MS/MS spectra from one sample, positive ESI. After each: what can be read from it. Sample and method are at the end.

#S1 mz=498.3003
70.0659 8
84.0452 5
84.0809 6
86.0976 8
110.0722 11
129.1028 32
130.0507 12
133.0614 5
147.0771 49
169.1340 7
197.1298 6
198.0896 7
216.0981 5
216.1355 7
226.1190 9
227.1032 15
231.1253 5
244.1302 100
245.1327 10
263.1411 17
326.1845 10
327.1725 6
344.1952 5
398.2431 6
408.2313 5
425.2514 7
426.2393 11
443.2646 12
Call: Tentative formulas, best first: C25H44N3O5S+ 0.12. By mass alone: 169.1340 C9H17N2O+, 130.0507 C5H8NO3+, 84.0809 C5H10N+, 70.0659 C4H8N+. Retention 3.5 min.

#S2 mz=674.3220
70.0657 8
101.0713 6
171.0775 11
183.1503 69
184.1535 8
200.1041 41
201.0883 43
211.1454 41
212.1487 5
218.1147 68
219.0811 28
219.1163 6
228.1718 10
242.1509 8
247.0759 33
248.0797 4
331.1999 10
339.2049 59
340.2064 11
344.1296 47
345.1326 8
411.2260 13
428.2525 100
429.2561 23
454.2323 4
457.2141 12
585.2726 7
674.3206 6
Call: By mass alone: 101.0713 C4H9N2O+, 70.0657 C4H8N+. Retention 3.5 min.

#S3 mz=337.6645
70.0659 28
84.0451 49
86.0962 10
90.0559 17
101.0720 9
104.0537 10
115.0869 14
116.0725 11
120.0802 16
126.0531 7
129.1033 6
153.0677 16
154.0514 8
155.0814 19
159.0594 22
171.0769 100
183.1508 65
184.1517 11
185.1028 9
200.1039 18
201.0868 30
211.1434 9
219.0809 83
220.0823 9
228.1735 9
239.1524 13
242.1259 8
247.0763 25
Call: By mass alone: 120.0802 C8H10N+, 115.0869 C5H11N2O+, 86.0962 C5H12N+, 84.0451 C4H6NO+, 70.0659 C4H8N+. Possible markers: 120.0802 (phenylalanine immonium), 84.0451 (glutamate or glutamine fragment), 70.0659 (proline immonium). Retention 3.5 min.

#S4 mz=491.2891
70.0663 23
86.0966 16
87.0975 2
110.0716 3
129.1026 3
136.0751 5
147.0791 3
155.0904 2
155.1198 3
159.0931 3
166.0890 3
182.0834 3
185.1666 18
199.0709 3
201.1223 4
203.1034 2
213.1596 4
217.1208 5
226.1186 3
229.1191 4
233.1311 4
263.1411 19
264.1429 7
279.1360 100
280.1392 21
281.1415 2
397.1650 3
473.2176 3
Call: C25H39N4O6+; most likely C25H38N4O6 as [M+H]+. No structure assigned. Retention 3.5 min.

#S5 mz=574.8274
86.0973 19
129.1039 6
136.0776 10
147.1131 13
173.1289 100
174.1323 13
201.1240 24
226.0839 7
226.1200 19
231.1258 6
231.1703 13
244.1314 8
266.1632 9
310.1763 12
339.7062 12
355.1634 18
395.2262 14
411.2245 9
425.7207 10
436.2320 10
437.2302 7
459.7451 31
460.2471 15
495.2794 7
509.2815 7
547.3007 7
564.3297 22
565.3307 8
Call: By mass alone: 86.0973 C5H12N+. Possible markers: 86.0973 (leucine or isoleucine immonium). Retention 3.5 min.

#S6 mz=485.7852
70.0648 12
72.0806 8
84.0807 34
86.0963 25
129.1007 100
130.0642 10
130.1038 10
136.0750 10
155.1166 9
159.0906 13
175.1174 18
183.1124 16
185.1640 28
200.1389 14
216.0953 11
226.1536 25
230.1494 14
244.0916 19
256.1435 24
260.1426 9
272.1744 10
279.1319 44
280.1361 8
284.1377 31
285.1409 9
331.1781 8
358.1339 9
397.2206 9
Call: By mass alone: 130.0642 C9H8N+, 86.0963 C5H12N+, 84.0807 C5H10N+, 72.0806 C4H10N+, 70.0648 C4H8N+. Possible markers: 86.0963 (leucine or isoleucine immonium), 84.0807 (lysine or pipecolate immonium). Retention 3.7 min.

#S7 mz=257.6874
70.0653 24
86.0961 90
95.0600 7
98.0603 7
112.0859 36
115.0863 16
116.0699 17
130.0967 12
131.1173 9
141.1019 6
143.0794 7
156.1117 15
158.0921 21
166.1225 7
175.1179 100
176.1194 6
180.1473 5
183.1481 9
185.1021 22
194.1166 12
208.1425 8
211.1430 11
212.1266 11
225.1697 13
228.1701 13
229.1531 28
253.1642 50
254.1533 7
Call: Unknown. Retention 3.7 min.

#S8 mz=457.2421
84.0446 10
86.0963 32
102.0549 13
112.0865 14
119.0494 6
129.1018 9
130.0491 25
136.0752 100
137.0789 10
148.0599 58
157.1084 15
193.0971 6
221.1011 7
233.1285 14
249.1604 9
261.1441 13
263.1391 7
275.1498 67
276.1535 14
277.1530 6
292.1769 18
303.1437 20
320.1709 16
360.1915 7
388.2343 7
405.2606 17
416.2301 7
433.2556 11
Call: By mass alone: 130.0491 C5H8NO3+, 112.0865 C5H10N3+, 102.0549 C4H8NO2+, 86.0963 C5H12N+, 84.0446 C4H6NO+. Possible markers: 86.0963 (leucine or isoleucine immonium). Retention 3.7 min.

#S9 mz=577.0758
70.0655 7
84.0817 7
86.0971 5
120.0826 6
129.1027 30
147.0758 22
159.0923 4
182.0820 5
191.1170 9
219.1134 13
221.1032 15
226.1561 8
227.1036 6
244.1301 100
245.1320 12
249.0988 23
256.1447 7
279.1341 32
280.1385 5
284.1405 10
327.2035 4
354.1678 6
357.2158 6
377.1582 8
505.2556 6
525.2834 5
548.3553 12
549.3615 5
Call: By mass alone: 147.0758 C5H11N2O3+, 86.0971 C5H12N+, 84.0817 C5H10N+, 70.0655 C4H8N+. Retention 3.8 min.

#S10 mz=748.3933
136.0764 30 C8H10NO+
169.1349 28
181.0986 19
197.1297 38
198.1330 4
209.0937 5
227.1042 3
231.1720 17 C14H21N3+•
258.1101 6 C11H12N7O+
264.1361 5
275.1051 8
280.1682 8
292.1313 51
293.1348 8
326.1736 5
328.2255 100
329.2284 20
338.1370 3
404.1489 4
421.1752 36 C24H25N2O5+
422.1774 9
439.2575 6 C26H35N2O4+
457.2692 26 C26H37N2O5+
458.2711 6
518.2288 5
617.2971 9
618.3010 3
748.3933 26 C35H54N7O11+ precursor
Call: Tentatively CC(C)CC(NC(=O)C(NC(=O)C1CCCN1C(=O)C(CCC(=O)O)NC(=O)C(CCC(N)=O)NC(=O)C(N)Cc1ccc(O)cc1)C(C)C)C(=O)O or a related isomer (C35H53N7O11, [M+H]+). Confidence 0.52. Retention 3.8 min.
Possible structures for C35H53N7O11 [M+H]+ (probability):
  CC(C)CC(NC(=O)C(NC(=O)C1CCCN1C(=O)C(CCC(=O)O)NC(=O)C(CCC(N)=O)NC(=O)C(N)Cc1ccc(O)cc1)C(C)C)C(=O)O: 0.52
  not listed: 0.48

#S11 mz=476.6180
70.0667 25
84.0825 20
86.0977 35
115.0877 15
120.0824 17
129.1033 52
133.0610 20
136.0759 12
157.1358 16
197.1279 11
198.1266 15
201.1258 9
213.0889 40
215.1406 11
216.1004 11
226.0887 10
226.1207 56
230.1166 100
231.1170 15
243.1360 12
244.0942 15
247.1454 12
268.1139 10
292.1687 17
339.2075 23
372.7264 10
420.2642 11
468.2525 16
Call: By mass alone: 136.0759 C8H10NO+. Retention 3.9 min.

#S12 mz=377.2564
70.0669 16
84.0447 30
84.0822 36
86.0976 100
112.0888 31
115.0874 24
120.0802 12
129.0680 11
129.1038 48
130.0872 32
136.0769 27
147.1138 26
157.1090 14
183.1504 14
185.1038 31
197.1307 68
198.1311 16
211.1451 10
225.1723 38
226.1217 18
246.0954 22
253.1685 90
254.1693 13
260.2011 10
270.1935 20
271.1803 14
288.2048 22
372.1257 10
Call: By mass alone: 120.0802 C8H10N+, 115.0874 C5H11N2O+, 84.0447 C4H6NO+. Possible markers: 84.0447 (glutamate or glutamine fragment). Retention 3.9 min.

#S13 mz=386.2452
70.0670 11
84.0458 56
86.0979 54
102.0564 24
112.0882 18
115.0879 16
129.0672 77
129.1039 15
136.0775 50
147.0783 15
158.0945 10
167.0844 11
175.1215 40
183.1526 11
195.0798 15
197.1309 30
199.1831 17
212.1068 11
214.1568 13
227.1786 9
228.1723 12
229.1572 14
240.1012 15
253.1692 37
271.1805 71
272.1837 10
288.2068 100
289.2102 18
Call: Unassigned. Retention 3.9 min.

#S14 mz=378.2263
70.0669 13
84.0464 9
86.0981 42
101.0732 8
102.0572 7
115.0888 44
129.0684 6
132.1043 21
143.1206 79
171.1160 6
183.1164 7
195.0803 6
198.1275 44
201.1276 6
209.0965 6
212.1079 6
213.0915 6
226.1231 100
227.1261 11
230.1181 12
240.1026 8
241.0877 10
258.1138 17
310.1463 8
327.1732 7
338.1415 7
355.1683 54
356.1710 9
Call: Likely calcium adduct ion: CaC15H36N3O5+. Confidence 0.51. Retention 4.0 min.

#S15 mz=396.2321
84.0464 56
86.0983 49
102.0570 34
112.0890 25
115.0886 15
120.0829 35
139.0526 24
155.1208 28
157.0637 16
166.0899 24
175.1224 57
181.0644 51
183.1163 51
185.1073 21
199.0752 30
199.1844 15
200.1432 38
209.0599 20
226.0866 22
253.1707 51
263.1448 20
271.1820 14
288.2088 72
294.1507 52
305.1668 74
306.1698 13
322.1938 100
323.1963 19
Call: Tentative formulas, best first: C20H34N3O3S+ 0.17. Losses from the precursor: C3H9NO2 to 305.1668. Retention 4.0 min.

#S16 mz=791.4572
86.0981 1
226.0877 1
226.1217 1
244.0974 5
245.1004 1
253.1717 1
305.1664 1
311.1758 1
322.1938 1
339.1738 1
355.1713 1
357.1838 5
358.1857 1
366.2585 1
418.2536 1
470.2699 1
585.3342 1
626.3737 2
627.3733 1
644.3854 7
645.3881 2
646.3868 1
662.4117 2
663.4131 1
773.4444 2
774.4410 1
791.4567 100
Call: Losses from the precursor: H2O to 773.4444, C5H7NO3 to 662.4117. Retention 4.0 min.

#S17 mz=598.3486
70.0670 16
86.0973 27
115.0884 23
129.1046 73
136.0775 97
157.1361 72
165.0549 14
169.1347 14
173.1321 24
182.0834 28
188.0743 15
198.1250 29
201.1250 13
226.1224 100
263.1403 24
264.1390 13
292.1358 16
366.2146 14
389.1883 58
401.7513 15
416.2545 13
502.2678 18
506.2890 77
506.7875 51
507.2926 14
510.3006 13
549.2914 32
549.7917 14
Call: By mass alone: 173.1321 C13H17+, 86.0973 C5H12N+. Possible markers: 86.0973 (leucine or isoleucine immonium). Retention 4.1 min.

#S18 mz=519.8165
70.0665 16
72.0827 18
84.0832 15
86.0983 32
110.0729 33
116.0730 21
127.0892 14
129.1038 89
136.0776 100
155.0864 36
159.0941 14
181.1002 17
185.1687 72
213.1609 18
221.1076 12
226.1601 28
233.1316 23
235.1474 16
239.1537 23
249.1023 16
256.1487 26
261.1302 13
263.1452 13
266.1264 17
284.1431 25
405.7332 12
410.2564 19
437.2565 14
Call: By mass alone: 155.0864 C12H11+. Retention 4.1 min.

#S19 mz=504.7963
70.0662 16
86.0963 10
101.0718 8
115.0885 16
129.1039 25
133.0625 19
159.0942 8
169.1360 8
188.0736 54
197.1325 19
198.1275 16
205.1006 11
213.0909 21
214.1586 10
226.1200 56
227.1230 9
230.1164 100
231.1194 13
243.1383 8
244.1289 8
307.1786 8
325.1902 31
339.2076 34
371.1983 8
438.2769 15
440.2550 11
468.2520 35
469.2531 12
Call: By mass alone: 101.0718 C4H9N2O+, 86.0963 C5H12N+. Retention 4.1 min.

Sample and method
Source given for the study: food metagenome
Instrument: maXis
Extract: ethanol
Material: food and beverage
Method: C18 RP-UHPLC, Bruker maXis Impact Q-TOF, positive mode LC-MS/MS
Study: Global Foodomics dataset 3500
